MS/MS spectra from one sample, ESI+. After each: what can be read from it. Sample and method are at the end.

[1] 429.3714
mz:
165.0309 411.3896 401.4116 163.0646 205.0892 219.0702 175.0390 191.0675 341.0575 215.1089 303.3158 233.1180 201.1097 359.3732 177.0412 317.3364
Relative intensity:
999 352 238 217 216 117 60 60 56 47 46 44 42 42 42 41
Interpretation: Ion formula C29H49O2+; adduct and structure open. This scan alone may not settle the call. Much of the strong signal is not assigned to this ion. Retention time: 46.6 min.

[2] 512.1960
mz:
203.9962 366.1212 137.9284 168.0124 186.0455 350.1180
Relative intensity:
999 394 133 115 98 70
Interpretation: Ion formula C20H34NO14+; adduct and structure open. This scan alone may not settle the call. Much of the strong signal is not assigned to this ion. Retention time: 47.2 min.

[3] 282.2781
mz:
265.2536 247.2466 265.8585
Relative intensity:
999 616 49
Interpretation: Ion formula C18H36NO+; adduct and structure open. This scan alone may not settle the call. Retention time: 46.6 min.

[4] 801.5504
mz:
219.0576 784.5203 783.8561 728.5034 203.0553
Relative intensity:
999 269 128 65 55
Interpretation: Tentative composition C48H73N4O6+. Another ion of the same compound would help confirm this. Much of the strong signal is not assigned to this ion. Retention time: 46.5 min.

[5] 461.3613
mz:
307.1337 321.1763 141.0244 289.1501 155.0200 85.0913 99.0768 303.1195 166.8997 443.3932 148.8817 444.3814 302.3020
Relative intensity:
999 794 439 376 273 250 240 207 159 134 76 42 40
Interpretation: Ion formula C29H49O4+; adduct and structure open. This scan alone may not settle the call. Much of the strong signal is not assigned to this ion. Retention time: 47.1 min.

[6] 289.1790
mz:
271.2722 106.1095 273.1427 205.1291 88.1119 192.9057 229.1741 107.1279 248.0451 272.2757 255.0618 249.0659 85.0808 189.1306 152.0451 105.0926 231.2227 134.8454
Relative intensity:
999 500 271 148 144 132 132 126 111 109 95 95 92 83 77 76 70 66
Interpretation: Ion formula C18H25O3+; adduct and structure open. This scan alone may not settle the call. Much of the strong signal is not assigned to this ion. Retention time: 46.4 min.

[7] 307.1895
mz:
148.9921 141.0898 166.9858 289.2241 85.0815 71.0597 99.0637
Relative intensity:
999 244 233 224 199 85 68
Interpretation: Tentative composition C18H27O4+. This scan alone may not settle the call. Much of the strong signal is not assigned to this ion. Retention time: 46.0 min.

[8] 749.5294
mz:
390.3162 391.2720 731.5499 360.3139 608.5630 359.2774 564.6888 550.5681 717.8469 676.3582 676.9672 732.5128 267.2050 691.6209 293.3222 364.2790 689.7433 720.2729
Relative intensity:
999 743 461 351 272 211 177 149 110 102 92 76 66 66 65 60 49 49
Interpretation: Tentative composition C40H78O10P+. This scan alone may not settle the call. Retention time: 47.3 min.

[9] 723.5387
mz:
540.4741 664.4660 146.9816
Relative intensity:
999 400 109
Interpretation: Tentatively the lipid SM 34:2;O2 (C39H77N2O6P, [M+Na]+). Estimated probability 0.55. Retention time: 46.3 min.
Assigned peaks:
- m/z 664.4660 C36H68NNaO6P+ (C3H9N lost)
- m/z 540.4741 C34H63NNaO2+
- m/z 146.9816 C2H5NaO4P+

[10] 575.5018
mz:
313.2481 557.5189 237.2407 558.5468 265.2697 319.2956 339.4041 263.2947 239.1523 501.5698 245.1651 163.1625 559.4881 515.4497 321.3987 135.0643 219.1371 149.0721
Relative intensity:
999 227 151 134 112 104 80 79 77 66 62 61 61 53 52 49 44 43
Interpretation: Ion formula C37H67O4+; adduct and structure open. This scan alone may not settle the call. Retention time: 46.3 min.

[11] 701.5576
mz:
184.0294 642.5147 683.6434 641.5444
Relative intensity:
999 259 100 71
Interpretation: Tentative composition C39H78N2O6P+. This scan alone may not settle the call. Retention time: 46.1 min.

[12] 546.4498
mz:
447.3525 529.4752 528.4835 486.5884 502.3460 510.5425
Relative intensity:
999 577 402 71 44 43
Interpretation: Tentative composition C34H60NO4+. Retention time: 46.2 min.

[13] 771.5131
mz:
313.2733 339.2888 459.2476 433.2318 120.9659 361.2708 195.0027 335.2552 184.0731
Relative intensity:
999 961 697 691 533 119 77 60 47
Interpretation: Tentative composition C40H77NaO10P+. Retention time: 46.8 min.
Assigned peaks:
- m/z 459.2476 C21H41NaO7P+
- m/z 433.2318 C19H39NaO7P+
- m/z 361.2708 C21H38NaO3+
- m/z 339.2888 C21H39O3+
- m/z 335.2552 C19H36NaO3+
- m/z 313.2733 C19H37O3+
- m/z 195.0027 C3H9NaO6P+

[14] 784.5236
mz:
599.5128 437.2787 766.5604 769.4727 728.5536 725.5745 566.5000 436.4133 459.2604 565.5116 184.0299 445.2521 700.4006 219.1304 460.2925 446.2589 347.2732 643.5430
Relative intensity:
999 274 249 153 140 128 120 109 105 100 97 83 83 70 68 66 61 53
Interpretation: Tentative composition C48H70N3O6+. Another ion of the same compound would help confirm this. Retention time: 45.7 min.

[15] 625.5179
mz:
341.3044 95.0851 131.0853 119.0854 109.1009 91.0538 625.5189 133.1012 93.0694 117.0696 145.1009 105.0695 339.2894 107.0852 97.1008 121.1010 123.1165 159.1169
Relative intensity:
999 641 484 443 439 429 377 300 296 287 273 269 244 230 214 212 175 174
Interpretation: Tentative composition C41H69O4+. Retention time: 47.0 min.
Assigned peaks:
- m/z 625.5189 precursor
- m/z 341.3044 C21H41O3+
- m/z 339.2894 C21H39O3+
- m/z 159.1169 C12H15+
- m/z 145.1009 C11H13+
- m/z 133.1012 C10H13+
- m/z 131.0853 C10H11+
- m/z 123.1165 C9H15+
- m/z 121.1010 C9H13+
- m/z 119.0854 C9H11+
- m/z 117.0696 C9H9+
- m/z 109.1009 C8H13+
- m/z 107.0852 C8H11+
- m/z 105.0695 C8H9+
- m/z 97.1008 C7H13+
- m/z 95.0851 C7H11+
- m/z 93.0694 C7H9+
- m/z 91.0538 C7H7+

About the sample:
Species: Homo sapiens
Acquired on: LTQ Orbitrap Velos
Sample metadata: treatment: MERS-CoV delta16 mutant infection; method: lipidomics, positive mode; material: Calu-3 2B4 cells; time: 7 hours
Title: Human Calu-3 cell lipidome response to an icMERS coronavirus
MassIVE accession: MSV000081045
